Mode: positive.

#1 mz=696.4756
59.061 100, 514.461 61, 679.451 59 <C37H69KO6P+>, 511.263 55 <C25H45KO6P+>, 383.141 45 <C17H29KO5P+>, 91.932 41, 567.326 40 <C29H53KO6P+>, 439.205 33 <C21H37KO5P+>, 86.097 28 <C5H12N+>, 146.982 26, 437.190 25, 623.385 25 <C33H61KO6P+>, 381.127 23, 493.252 14, 327.079 13, 495.265 13 <C25H45KO5P+>, 638.449 12, 455.200 11 <C21H37KO6P+>, 680.452 10, 568.329 9, 531.245 7, 222.075 7, 629.513 6, 225.773 5, 57.071 5 <C4H9+>
What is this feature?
Ion formula probably C37H72KNO6P+. This ion alone may not settle the call. (p = 0.87). RT = 10.0 min

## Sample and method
Organism: Homo sapiens
Mass spectrometer: Q-Exactive
Study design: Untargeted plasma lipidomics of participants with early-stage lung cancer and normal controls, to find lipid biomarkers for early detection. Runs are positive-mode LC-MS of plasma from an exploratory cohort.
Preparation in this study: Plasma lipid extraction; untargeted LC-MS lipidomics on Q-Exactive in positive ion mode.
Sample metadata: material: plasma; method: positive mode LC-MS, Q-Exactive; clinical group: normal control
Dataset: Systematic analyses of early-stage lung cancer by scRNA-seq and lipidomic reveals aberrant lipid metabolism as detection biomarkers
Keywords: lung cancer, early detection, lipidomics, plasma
